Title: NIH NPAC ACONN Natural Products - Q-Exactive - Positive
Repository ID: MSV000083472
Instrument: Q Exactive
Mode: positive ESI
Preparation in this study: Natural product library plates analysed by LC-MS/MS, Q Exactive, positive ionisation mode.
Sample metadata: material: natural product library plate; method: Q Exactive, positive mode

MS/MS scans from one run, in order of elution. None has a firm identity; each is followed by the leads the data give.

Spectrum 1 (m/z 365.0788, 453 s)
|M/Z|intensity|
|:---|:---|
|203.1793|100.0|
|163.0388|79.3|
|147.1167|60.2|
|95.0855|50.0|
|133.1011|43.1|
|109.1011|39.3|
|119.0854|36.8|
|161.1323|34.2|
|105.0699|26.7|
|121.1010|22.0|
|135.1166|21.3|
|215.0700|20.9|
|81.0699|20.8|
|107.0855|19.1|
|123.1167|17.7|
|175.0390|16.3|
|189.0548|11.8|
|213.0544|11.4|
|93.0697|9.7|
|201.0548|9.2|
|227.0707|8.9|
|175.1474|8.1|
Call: Tentative composition C19H18KO5+. This ion alone may not settle the call. (p = 0.68).
Peaks:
  227.0707: C14H11O3+
  215.0700: C13H11O3+
  213.0544: C13H9O3+
  201.0548: C12H9O3+
  189.0548: C11H9O3+
  175.0390: C10H7O3+
  163.0388: C9H7O3+
  147.1167: C11H15+
  133.1011: C10H13+
  121.1010: C9H13+
  119.0854: C9H11+
  109.1011: C8H13+
  107.0855: C8H11+
  105.0699: C8H9+
  95.0855: C7H11+
  93.0697: C7H9+
  81.0699: C6H9+

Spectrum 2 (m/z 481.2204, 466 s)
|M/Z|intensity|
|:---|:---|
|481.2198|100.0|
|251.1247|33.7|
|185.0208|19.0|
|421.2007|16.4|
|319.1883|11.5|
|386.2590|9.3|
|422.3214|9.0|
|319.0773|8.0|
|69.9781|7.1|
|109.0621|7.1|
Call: Formula candidates: C26H34NaO7+ (score 0.08, explains 64%).

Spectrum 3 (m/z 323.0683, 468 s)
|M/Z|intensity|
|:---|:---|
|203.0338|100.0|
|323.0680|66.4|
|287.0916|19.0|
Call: [M+H]+ of C16H15ClO5; best candidate, uncertain: CC(C)(Cl)C(O)COc1c2ccoc2cc2oc(=O)ccc12. (p = 0.55).
Peaks:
  323.0680: precursor
  287.0916: C16H15O5+ (loss of HCl)
  203.0338: C11H7O4+
Candidates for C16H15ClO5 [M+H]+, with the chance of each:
  CC(C)(Cl)C(O)COc1c2ccoc2cc2oc(=O)ccc12: 0.55
  CC(C)(Cl)C(O)COc1coc2cc3oc(=O)ccc3cc12 (in silico): 0.03
  not listed: 0.42

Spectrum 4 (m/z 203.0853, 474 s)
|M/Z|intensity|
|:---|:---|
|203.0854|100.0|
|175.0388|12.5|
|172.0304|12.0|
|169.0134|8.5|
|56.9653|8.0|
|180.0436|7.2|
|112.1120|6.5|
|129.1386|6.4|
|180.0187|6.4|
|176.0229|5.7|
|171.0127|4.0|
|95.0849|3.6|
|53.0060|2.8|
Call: The ion is C16H11+. This ion alone may not settle the call.

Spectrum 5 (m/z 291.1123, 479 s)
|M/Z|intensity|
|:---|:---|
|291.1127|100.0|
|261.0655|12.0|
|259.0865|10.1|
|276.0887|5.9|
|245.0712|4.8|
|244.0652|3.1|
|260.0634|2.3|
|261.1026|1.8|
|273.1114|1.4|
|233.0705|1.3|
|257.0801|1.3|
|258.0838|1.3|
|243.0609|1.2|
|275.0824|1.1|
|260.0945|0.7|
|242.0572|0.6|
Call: Tentative composition C18H15N2O2+. (p = 0.56).
Peaks:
  291.1127: precursor
  276.0887: C17H12N2O2+•
  275.0824: C17H11N2O2+ (loss of CH4)
  261.1026: C17H13N2O+ (loss of CH2O)
  261.0655: C16H9N2O2+ (loss of C2H6)
  259.0865: C17H11N2O+ (loss of CH4O)
  245.0712: C16H9N2O+ (loss of C2H6O)
  233.0705: C15H9N2O+ (loss of C3H6O)

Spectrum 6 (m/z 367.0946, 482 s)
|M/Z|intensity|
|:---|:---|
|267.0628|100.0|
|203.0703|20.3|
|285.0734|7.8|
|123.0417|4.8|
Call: Likely formula C19H20O5 ([M+K]+, ion C19H20KO5+). This ion alone may not settle the call. (p = 0.73).
Peaks:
  267.0628: C11H16KO5+
  203.0703: C12H11O3+

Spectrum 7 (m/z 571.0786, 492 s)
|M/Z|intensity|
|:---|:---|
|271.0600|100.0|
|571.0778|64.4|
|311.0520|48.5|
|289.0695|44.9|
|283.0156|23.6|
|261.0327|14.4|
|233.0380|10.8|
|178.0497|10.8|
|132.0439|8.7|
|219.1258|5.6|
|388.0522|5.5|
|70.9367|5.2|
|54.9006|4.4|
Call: Tentatively Aurantioemestrin, COc1ccc(C(=O)OC2C=COC=C3C=C4C(=O)N(C)C(=S)C(=O)N4C32)cc1Oc1cc(C=O)ccc1O or a related isomer (C27H20N2O9S, [M+Na]+). (p = 0.51).
Peaks:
  571.0778: precursor
  178.0497: C9H8NO3+
  132.0439: C8H6NO+
Candidates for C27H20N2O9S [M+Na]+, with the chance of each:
  Aurantioemestrin, COc1ccc(C(=O)OC2C=COC=C3C=C4C(=O)N(C)C(=S)C(=O)N4C32)cc1Oc1cc(C=O)ccc1O: 0.30
  COc1ccc(C=O)cc1Oc1cc(C(=O)OC2C=COC=C3C=C4C(=O)N(C)C(=S)C(=O)N4C32)ccc1O (in silico): 0.10
  not listed: 0.60

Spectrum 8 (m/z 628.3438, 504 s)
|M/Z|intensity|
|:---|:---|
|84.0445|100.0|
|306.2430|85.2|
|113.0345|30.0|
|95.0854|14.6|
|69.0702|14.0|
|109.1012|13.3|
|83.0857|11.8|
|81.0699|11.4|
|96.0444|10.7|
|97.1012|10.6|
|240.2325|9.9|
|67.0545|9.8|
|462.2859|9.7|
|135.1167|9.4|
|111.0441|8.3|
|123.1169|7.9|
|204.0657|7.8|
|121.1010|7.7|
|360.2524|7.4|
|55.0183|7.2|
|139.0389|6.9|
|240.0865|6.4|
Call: Low-mass fragments fit 139.0389 C7H7O3+, 135.1167 C10H15+, 123.1169 C9H15+, 121.1010 C9H13+, 113.0345 C4H5N2O2+, 111.0441 C6H7O2+, 109.1012 C8H13+, 97.1012 C7H13+, 96.0444 C5H6NO+, 95.0854 C7H11+, 84.0445 C4H6NO+, 83.0857 C6H11+, 81.0699 C6H9+, 69.0702 C5H9+, 67.0545 C5H7+, 55.0183 C3H3O+. Possible markers: 84.0445 (glutamate or glutamine fragment). Formula candidates: C30H50N3O11+ (score 0.11, explains 100%).

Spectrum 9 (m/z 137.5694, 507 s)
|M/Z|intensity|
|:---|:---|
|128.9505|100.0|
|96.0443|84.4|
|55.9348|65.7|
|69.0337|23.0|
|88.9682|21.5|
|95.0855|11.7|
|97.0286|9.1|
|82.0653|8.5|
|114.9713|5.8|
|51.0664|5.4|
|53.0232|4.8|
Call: Unknown.

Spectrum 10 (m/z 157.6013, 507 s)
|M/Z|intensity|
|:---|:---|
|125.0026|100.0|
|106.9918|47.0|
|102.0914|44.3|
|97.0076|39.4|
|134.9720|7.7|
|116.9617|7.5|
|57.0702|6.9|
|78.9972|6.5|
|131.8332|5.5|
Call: No confident match or formula.

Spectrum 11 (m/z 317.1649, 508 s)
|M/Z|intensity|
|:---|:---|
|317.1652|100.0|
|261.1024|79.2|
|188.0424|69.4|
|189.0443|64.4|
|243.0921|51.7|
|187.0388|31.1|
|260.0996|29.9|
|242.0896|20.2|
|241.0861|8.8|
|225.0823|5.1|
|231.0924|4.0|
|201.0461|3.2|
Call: Tentative composition C21H21N2O+. (p = 0.71).
Peaks:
  317.1652: precursor
  261.1024: C17H13N2O+ (loss of C4H8)
  243.0921: C17H11N2+ (loss of C4H10O)
  231.0924: C16H11N2+ (loss of C5H10O)

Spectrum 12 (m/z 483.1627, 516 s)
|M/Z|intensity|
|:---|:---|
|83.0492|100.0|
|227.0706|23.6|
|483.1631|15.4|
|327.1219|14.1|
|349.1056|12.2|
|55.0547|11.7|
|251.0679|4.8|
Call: Formula candidates: C24H28NaO9+ (score 0.69, explains 85%); C21H32KO10+ (score 0.10, explains 85%). Top candidate: [M+Na]+ of C24H28O9. Assuming C24H28NaO9+: fragments: 349.1056 C19H18NaO5+, 327.1219 C19H19O5+, 251.0679 C14H12NaO3+, 227.0706 C14H11O3+, 83.0492 C5H7O+, 55.0547 C4H7+.

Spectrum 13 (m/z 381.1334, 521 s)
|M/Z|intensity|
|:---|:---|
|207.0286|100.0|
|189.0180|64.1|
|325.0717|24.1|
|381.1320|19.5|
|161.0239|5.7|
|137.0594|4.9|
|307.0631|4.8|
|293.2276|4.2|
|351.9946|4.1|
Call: Tentative composition C22H21O6+. (p = 0.63).
Peaks:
  381.1320: precursor
  207.0286: C10H7O5+
  161.0239: C9H5O3+
  137.0594: C8H9O2+

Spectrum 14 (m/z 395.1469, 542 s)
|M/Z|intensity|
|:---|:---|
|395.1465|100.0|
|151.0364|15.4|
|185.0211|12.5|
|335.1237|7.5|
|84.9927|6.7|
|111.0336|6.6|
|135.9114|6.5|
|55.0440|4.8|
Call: Tentative composition C21H24NaO6+. (p = 0.83).
Peaks:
  395.1465: precursor
  185.0211: C9H6NaO3+
  151.0364: C6H8NaO3+
  84.9927: C3HO3+

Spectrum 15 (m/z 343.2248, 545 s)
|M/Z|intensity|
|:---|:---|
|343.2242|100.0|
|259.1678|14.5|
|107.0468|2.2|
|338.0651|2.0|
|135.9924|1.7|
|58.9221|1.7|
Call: Tentative composition C20H32NaO3+.

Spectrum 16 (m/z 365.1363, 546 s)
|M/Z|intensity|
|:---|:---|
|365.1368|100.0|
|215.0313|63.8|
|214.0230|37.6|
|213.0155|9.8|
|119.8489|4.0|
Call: Likely formula C20H22O5 ([M+Na]+, ion C20H22NaO5+). (p = 0.75).
Peaks:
  365.1368: precursor
  215.0313: C10H8NaO4+
  214.0230: C10H7NaO4+•
  213.0155: C10H6NaO4+
Candidates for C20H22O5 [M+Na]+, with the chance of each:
  COc1cc2ccc(=O)oc2cc1OCC=C(C)CCC=C(C)C=O: 0.33
  COc1cc2ccc(=O)oc2cc1OC(=O)C=C(C)CCC=C(C)C: 0.07
  C=C(C)C(=O)CCC(C)=CCOc1ccc2ccc(=O)oc2c1OC: 0.06
  C=C(C)C=CC(O)C(C)=CCOc1ccc2ccc(=O)oc2c1OC (in silico): 0.03
  not listed: 0.51

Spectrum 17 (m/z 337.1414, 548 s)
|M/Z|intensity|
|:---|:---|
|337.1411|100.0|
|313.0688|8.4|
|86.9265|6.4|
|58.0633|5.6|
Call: The ion is C19H22NaO4+. This ion alone may not settle the call.

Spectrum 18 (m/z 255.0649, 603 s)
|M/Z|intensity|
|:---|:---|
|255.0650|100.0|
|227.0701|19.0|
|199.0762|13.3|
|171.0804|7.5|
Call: Likely formula C15H10O4 ([M+H]+, ion C15H11O4+). (p = 0.84).
Peaks:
  255.0650: precursor
  227.0701: C14H11O3+ (loss of CO)
  199.0762: C13H11O2+ (loss of C2O2)
  171.0804: C12H11O+ (loss of C3O3)
Candidates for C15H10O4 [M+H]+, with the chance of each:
  Daidzein, O=c1c(-c2ccc(O)cc2)coc2cc(O)ccc12: 0.38
  O=c1ccc2c(O)c(-c3ccc(O)cc3)coc-2c1: 0.03
  not listed: 0.59

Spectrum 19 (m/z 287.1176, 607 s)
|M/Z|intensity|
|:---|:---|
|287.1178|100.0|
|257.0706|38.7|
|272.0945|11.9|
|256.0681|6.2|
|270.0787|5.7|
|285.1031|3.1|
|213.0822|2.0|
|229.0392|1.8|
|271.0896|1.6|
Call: Likely formula C19H14N2O ([M+H]+, ion C19H15N2O+). (p = 0.77).
Peaks:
  287.1178: precursor
  272.0945: C18H12N2O+•
  257.0706: C17H9N2O+ (loss of C2H6)

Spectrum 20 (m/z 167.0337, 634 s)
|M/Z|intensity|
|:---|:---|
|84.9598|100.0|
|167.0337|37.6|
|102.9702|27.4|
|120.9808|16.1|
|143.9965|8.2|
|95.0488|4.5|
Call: Likely calcium adduct ion: CaC3H10N3ONa+. (p = 0.67)

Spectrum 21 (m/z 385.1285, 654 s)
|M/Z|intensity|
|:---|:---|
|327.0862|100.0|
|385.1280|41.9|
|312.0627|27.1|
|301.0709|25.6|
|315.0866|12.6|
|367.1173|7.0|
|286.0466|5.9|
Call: [M+H]+ of C21H20O7; probably COc1c2c(c(O)c3c(=O)c4c(OC)cccc4oc13)C1CCCC(C)(O2)O1 or a near isomer. (p = 0.70).
Peaks:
  385.1280: precursor
  367.1173: C21H19O6+ (loss of H2O)
  327.0862: C18H15O6+ (loss of C3H6O)
  315.0866: C17H15O6+ (loss of C4H6O)
  312.0627: C17H12O6+•
  301.0709: C16H13O6+ (loss of C5H8O)
Candidates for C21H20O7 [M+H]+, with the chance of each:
  COc1c2c(c(O)c3c(=O)c4c(OC)cccc4oc13)C1CCCC(C)(O2)O1: 0.16
  COc1ccc2oc3cc4c(c(O)c3c(=O)c2c1OC)C1CCCC(C)(O4)O1 (in silico): 0.04
  not listed: 0.80

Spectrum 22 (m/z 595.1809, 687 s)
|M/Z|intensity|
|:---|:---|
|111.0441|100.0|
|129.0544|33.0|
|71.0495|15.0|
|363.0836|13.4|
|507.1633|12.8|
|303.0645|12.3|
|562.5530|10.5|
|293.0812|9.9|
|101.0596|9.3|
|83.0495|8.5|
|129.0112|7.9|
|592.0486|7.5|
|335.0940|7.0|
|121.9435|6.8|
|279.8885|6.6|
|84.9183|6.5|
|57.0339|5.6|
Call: Low-mass fragments fit 129.0544 C6H9O3+, 111.0441 C6H7O2+, 101.0596 C5H9O2+, 83.0495 C5H7O+, 71.0495 C4H7O+, 57.0339 C3H5O+.
